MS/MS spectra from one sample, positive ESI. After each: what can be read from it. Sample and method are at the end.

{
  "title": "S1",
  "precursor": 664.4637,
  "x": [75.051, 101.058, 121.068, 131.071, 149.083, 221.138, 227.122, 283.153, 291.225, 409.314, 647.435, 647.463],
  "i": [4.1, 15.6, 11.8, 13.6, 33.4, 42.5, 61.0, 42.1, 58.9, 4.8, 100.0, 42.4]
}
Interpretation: Small ions: 131.071 C6H11O3+. No formula scored well. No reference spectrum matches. Observed at 1824 s.

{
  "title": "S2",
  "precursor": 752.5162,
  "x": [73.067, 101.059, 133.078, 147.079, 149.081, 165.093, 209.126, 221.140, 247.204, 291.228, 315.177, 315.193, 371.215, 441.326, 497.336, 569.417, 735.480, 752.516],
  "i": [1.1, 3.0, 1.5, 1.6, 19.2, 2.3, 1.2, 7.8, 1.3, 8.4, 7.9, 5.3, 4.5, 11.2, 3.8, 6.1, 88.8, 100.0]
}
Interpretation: C38H74NO13+; most likely C38H70O13 as [M+NH4]+. No structure assigned. Observed at 1825 s.

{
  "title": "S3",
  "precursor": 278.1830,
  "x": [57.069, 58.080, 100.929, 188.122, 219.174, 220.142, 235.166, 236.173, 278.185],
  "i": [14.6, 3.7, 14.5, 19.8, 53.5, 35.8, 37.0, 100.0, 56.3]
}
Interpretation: Mass differences fit C2H2O to 236.173. Small ions: 57.069 C4H9+. No formula scored well. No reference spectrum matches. Observed at 1828 s.

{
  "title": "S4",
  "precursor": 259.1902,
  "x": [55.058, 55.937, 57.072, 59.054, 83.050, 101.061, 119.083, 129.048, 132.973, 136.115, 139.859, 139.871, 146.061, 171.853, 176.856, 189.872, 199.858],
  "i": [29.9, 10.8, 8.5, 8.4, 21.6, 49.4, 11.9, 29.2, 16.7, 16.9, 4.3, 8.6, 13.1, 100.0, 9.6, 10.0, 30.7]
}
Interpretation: Best ion formula, uncertain: C14H27O4+. Much of the strong signal is not assigned to this ion. Observed at 1837 s.

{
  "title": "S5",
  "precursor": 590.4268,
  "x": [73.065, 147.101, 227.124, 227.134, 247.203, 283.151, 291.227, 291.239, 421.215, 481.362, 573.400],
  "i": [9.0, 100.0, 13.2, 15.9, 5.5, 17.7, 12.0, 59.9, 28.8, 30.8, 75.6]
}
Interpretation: Mass differences fit NH3 to 573.400. No formula scored well. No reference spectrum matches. Observed at 1838 s.

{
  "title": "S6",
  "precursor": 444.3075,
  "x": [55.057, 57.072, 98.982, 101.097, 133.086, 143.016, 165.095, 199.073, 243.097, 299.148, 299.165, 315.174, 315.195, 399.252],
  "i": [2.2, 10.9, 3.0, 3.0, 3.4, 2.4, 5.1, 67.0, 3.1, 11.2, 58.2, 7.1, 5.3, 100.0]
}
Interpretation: C20H47NO7P+; most likely C20H43O7P as [M+NH4]+. No structure assigned. Observed at 1839 s.
Assigned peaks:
199.073: C6H16O5P+
315.195: C13H32O6P+
399.252: C18H40O7P+

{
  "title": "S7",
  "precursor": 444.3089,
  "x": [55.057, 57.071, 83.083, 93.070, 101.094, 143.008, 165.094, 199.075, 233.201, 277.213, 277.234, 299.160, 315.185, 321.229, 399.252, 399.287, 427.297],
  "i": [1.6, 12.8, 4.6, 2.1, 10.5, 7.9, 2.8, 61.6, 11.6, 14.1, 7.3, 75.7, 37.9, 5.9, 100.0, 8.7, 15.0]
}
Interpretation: Best ion formula, uncertain: C20H47NO7P+. This scan alone may not settle the call. Observed at 1840 s.

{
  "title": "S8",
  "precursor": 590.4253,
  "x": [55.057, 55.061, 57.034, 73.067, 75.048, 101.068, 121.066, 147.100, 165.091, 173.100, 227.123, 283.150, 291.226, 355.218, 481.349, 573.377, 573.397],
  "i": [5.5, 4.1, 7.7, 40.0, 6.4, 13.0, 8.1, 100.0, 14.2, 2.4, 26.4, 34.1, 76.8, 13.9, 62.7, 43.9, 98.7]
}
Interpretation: Small ions: 121.066 C8H9O+, 57.034 C3H5O+. No formula scored well. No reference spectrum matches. Observed at 1852 s.

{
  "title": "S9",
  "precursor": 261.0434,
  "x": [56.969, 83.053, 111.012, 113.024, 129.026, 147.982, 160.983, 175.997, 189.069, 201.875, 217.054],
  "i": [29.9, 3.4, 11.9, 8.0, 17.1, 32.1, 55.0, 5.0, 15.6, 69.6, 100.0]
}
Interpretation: Mass differences fit CO2 to 217.054. Small ions: 113.024 C5H5O3+. No formula scored well. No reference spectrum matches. Observed at 1856 s.

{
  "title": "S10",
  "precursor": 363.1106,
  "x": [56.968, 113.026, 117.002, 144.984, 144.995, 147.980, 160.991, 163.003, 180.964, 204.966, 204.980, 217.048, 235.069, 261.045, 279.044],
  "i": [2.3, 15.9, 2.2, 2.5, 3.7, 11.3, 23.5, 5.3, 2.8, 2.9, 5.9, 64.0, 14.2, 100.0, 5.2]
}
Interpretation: Reads as metal adduct ion. Observed at 1856 s.

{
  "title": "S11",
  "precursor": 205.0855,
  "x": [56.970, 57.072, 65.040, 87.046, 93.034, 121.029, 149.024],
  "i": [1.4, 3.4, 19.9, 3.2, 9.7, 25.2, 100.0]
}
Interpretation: [M+H-H2O]+ of C12H14O4; best candidate, uncertain: Monobutyl phthalate, CCCCOC(=O)c1ccccc1C(=O)O. Observed at 1862 s.
Assigned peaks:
93.034: C6H5O+
121.029: C7H5O2+
149.024: C8H5O3+
Structure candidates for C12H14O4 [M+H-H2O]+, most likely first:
Monobutyl phthalate, CCCCOC(=O)c1ccccc1C(=O)O, p=70%
other, p=30%

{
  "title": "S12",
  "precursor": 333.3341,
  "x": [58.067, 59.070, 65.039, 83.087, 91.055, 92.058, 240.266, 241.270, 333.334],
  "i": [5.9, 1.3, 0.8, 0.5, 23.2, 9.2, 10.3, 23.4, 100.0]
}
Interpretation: The ion is C23H42N+. The selected precursor is its M+1 isotope peak. Observed at 1864 s.

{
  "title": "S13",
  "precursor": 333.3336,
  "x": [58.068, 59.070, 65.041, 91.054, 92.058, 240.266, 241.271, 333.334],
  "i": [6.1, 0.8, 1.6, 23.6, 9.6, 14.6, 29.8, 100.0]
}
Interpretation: The ion is C23H42N+. The selected precursor is its M+1 isotope peak. Observed at 1865 s.

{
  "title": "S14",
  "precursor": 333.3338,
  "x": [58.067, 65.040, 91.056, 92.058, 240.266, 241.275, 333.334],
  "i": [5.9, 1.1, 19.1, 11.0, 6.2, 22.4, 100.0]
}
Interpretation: The ion is C23H42N+. The selected precursor is its M+1 isotope peak. Observed at 1868 s.

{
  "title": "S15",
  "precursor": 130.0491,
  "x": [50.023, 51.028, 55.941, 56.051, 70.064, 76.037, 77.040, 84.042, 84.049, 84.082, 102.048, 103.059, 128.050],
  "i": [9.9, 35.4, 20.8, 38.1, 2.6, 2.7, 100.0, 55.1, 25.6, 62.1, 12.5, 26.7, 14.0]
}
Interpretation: The ion is C5H8NO3+. Much of the strong signal is not assigned to this ion. Observed at 1870 s.

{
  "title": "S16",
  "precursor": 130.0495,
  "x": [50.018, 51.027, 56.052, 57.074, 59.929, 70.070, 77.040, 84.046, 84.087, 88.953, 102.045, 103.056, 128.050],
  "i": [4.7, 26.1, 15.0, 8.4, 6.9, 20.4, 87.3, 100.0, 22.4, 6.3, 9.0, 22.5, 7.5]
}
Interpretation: The ion is C5H8NO3+. Observed at 1872 s.

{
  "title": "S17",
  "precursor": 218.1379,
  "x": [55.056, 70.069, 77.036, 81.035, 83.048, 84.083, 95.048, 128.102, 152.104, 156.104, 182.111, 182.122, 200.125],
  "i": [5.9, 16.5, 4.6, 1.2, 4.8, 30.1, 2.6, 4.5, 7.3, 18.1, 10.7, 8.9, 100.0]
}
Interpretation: Best ion formula, uncertain: C10H20NO4+. This spectrum alone may not be enough to confirm it. Observed at 1872 s.

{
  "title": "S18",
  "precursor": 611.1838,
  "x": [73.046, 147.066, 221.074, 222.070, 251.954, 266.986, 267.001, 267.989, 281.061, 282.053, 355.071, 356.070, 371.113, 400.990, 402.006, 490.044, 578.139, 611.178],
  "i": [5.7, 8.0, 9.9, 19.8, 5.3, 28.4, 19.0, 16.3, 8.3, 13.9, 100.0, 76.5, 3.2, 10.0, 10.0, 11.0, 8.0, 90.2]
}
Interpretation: Reads as siloxane background ion. This scan alone may not settle the call. Observed at 1872 s.

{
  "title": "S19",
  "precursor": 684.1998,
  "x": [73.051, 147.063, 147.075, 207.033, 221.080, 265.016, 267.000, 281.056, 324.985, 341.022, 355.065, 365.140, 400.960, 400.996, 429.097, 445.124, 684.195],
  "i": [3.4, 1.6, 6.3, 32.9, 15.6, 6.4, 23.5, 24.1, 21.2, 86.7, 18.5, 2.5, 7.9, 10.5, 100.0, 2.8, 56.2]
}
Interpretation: Reads as siloxane background ion. Observed at 1872 s.

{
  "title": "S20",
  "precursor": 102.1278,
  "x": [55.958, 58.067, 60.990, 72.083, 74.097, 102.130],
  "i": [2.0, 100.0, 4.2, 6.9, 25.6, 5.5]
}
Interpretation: Best ion formula, uncertain: C6H16N+. This spectrum alone may not be enough to confirm it. Much of the strong signal is not assigned to this ion. Observed at 1873 s.

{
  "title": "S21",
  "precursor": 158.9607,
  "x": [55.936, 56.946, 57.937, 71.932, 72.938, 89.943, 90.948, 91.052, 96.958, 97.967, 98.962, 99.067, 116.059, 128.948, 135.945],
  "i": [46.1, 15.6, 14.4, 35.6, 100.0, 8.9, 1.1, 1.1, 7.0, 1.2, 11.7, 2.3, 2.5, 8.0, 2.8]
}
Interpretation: Reads as inorganic or metal-containing ion. Observed at 1873 s.

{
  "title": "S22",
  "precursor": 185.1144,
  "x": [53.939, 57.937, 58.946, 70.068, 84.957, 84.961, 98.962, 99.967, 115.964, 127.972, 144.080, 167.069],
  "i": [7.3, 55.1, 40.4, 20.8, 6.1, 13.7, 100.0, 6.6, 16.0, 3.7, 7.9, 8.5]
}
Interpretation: Reads as inorganic or metal-containing ion. Observed at 1873 s.

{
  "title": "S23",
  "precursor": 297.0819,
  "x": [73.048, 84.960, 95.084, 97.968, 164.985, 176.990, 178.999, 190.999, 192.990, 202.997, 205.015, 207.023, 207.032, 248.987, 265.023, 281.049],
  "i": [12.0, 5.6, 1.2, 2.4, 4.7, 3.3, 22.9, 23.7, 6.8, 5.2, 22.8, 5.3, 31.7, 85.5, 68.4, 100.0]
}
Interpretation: Reads as siloxane background ion. Observed at 1873 s.

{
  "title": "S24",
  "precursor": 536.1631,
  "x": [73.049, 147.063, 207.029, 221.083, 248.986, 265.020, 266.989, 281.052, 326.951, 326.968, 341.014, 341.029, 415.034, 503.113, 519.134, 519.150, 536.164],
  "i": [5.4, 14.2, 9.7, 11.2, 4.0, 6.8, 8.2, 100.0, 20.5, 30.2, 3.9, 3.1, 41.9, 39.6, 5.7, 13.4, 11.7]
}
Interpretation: Reads as siloxane background ion. Observed at 1873 s.

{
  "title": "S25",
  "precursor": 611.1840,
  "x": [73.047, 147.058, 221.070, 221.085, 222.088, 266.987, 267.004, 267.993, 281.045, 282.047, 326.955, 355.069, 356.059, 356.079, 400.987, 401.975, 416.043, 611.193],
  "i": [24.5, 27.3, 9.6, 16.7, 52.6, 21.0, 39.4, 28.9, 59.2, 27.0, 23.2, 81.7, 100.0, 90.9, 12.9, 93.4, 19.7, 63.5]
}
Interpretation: Reads as siloxane background ion. This scan alone may not settle the call. Observed at 1874 s.

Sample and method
Source given for the study: vinegar
MS platform: Agilent 5977B,  TripleTOF5600
Material: commercial vinegar
Data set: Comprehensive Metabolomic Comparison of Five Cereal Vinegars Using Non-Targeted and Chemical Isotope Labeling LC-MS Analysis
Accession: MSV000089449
